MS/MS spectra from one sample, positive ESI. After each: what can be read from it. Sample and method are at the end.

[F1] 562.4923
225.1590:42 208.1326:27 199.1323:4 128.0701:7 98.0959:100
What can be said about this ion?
Tentative formulas, best first: C34H64N3O3+ (96% of fragment height). The first would be C34H63N3O3 as [M+H]+. Assuming C34H64N3O3+: fragments: 225.1590 C12H21N2O2+, 208.1326 C12H18NO2+, 199.1323 C11H19O3+, 128.0701 C6H10NO2+, 98.0959 C6H12N+. Retention 11.3 min.

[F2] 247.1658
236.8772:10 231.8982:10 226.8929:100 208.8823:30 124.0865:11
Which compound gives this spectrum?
Likely inorganic or metal-containing ion. Retention 14.0 min.

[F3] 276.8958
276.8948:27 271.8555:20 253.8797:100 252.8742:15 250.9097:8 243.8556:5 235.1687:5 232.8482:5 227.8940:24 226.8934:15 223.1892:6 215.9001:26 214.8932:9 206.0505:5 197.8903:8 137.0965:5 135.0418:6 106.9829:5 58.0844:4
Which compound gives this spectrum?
Likely inorganic or metal-containing ion. Retention 14.0 min.

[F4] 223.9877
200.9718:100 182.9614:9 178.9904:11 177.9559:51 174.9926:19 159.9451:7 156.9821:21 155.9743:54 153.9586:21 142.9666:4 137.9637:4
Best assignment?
Likely inorganic or metal-containing ion. Retention 14.0 min.

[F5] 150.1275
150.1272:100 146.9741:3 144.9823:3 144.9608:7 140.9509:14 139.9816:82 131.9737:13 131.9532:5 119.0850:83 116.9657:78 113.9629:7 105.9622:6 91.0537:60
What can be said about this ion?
The ion is C10H16N+. Retention 14.2 min.

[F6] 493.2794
413.3218:100[C22H46NaO5+ (SO3 lost)] 407.7869:5 172.1328:6
What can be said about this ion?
C22H46NaO8S+; most likely C22H46O8S as [M+Na]+. No structure assigned. A better scan would help confirm this. Retention 11.6 min.

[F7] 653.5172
603.3544:9 515.3124:13 345.2061:9 318.9404:8 317.6780:8 227.1993:14[C14H27O2+] 220.7775:7 185.0286:13[C4H9O8+] 172.1407:11 171.1371:21[C10H19O2+] 132.9563:7 121.1010:7[C9H13+] 117.0908:48[C6H13O2+] 109.1005:11[C8H13+] 101.0952:8[C6H13O+] 97.1007:7[C7H13+] 95.0842:8[C7H11+] 83.0848:13[C6H11+] 71.0851:100[C5H11+] 62.9177:7 59.0495:37[C3H7O+] 57.0703:25[C4H9+]
Which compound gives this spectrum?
C35H73O10+; most likely C35H72O10 as [M+H]+. No structure assigned. Retention 11.1 min.
Possible structures for C35H72O10 [M+H]+ (probability): 0.13 CCCCCCCCOCC(C)OCC(C)OCC(C)OCC(C)OCC(C)OCC(C)OCC(C)OCC(C)OCC(C)O (in silico); 0.87 not listed

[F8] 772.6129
177.1114:20[C8H17O4+] 133.0854:82[C6H13O3+] 131.0691:4[C6H11O3+] 130.0857:6 117.0905:13[C6H13O2+] 111.1161:5[C8H15+] 107.0700:7[C4H11O3+] 97.1005:8[C7H13+] 89.0592:100[C4H9O2+] 87.0436:10[C4H7O2+] 85.1007:17[C6H13+] 83.0851:5[C6H11+] 73.0643:6[C4H9O+] 71.0851:19[C5H11+] 57.0702:6[C4H9+]
Which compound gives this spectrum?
Tentatively CCCCCCCCCCCCCCCCCCOCCOCCOCCOCCOCCOCCOCCOCCOCCOCCOCCO or a related isomer (C40H82O12, [M+NH4]+). Class: Organooxygen compounds. Retention 11.6 min.
Possible structures for C40H82O12 [M+NH4]+ (probability): 0.56 CCCCCCCCCCCCCCCCCCOCCOCCOCCOCCOCCOCCOCCOCCOCCOCCOCCO; 0.44 not listed

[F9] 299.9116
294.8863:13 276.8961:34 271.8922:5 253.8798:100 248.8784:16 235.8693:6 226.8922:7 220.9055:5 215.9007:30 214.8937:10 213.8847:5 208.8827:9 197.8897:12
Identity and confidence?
Likely inorganic or metal-containing ion. Retention 14.1 min.

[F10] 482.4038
283.1742:21[C12H27O7+ (C13H29N lost)] 239.1479:9[C10H23O6+] 195.1221:7[C8H19O5+] 177.1115:23 151.0962:5[C6H15O4+] 133.0854:100 130.0859:5 107.0696:7[C4H11O3+] 89.0592:93 85.1007:10[C6H13+] 71.0851:12[C5H11+]
Best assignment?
C25H56NO7+; most likely C25H52O7 as [M+NH4]+. No structure assigned. Class: Organooxygen compounds. Retention 11.2 min.
Possible structures for C25H52O7 [M+NH4]+ (probability): 0.27 CCCCCCCCCCCCCOCCOCCOCCOCCOCCOCCO; 0.08 CCCCCCCCCCCC(C)OCCOCCOCCOCCOCCOCCO (in silico); 0.65 not listed

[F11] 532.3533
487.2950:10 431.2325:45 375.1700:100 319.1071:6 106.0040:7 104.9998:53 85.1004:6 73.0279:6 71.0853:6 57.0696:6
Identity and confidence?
Mass differences fit C2H7N to 487.2950. Low-mass fragments fit 85.1004 C6H13+, 73.0279 C3H5O2+, 71.0853 C5H11+, 57.0696 C4H9+. Retention 12.2 min.

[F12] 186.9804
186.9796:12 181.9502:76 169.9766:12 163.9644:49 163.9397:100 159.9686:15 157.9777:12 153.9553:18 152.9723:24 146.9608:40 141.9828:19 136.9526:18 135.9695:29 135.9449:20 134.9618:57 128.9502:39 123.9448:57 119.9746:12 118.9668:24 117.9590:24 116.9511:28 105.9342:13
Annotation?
Likely inorganic or metal-containing ion. Retention 14.0 min.

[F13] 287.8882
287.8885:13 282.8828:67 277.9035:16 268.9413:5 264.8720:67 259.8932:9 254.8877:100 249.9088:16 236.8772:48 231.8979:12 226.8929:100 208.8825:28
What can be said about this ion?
Likely inorganic or metal-containing ion. Retention 14.0 min.

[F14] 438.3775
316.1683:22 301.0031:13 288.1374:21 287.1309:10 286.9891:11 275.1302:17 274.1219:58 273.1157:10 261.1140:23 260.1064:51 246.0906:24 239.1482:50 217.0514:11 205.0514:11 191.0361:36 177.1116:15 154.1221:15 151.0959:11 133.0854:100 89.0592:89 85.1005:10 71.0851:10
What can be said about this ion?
Best ion formula, uncertain: C23H52NO6+. Retention 11.1 min.

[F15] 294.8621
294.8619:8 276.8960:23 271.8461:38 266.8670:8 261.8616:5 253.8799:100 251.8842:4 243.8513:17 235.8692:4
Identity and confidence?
Likely inorganic or metal-containing ion. Retention 14.0 min.

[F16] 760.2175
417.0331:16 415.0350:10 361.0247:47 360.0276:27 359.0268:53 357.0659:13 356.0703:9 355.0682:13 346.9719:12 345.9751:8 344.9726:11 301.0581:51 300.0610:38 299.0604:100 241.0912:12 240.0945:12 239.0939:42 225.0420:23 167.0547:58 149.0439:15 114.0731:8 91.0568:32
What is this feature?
Likely siloxane background ion. Retention 11.8 min.

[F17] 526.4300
327.1999:8[C14H31O8+ (C13H29N lost)] 283.1742:5[C12H27O7+] 239.1480:5[C10H23O6+] 177.1115:27 133.0854:100 130.0858:6 117.0905:4[C6H13O2+] 107.0699:8[C4H11O3+] 89.0592:99 87.0436:4[C4H7O2+] 85.1007:16[C6H13+] 71.0851:16[C5H11+] 57.0701:8[C4H9+]
Annotation?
Tentatively CCCCCCCCCCCCCOCCOCCOCCOCCOCCOCCOCCO or a related isomer (C27H56O8, [M+NH4]+). Class: Organooxygen compounds. Retention 11.3 min.
Possible structures for C27H56O8 [M+NH4]+ (probability): 0.68 CCCCCCCCCCCCCOCCOCCOCCOCCOCCOCCOCCO; 0.04 CC(C)CCCCCCCCCCOCCOCCOCCOCCOCCOCCOCCO; 0.28 not listed

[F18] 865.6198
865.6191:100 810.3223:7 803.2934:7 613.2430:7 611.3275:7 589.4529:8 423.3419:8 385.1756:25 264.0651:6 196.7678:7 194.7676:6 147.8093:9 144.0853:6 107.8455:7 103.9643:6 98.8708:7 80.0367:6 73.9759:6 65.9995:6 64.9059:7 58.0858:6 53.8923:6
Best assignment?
The ion is C44H90NaO14+. This ion alone may not settle the call. Retention 11.6 min.

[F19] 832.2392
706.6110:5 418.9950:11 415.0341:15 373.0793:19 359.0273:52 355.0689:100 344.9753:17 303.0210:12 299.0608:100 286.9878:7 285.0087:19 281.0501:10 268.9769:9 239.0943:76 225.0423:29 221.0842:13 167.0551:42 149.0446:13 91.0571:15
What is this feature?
Likely siloxane background ion. Retention 13.5 min.

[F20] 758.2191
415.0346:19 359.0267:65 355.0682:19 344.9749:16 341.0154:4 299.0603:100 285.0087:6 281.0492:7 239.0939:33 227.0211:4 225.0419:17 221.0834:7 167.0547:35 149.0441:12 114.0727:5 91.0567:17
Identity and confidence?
Likely siloxane background ion. Retention 11.7 min.

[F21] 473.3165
417.2544:19[C25H38O3P+ (C4H8 lost)] 362.1952:16 361.1918:100[C21H30O3P+ (C8H16 lost)] 305.1295:13[C17H22O3P+ (C12H24 lost)]
Annotation?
C29H46O3P+; most likely C29H45O3P as [M+H]+. No structure assigned. Class: Benzene and substituted derivatives. Retention 11.2 min.
Possible structures for C29H45O3P [M+H]+ (probability): 0.30 bis(2,4-ditert-butylphenyl) methyl phosphite, COP(Oc1ccc(C(C)(C)C)cc1C(C)(C)C)Oc1ccc(C(C)(C)C)cc1C(C)(C)C; 0.16 CC(C)(C)c1ccc(OP(C)(=O)Oc2ccc(C(C)(C)C)cc2C(C)(C)C)c(C(C)(C)C)c1; 0.54 not listed

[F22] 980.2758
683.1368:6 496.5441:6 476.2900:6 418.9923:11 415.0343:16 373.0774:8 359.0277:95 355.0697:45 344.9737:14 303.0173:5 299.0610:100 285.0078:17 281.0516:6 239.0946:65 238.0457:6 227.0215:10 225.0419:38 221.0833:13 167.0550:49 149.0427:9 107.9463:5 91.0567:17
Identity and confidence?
Likely siloxane background ion. Retention 13.9 min.

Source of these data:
Source given for the study: environmental samples
MS platform: LTQ Orbitrap Elite
Study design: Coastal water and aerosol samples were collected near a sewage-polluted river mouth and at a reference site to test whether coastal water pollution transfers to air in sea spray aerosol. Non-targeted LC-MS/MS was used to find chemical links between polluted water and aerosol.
Material: sea spray aerosol on filter
Data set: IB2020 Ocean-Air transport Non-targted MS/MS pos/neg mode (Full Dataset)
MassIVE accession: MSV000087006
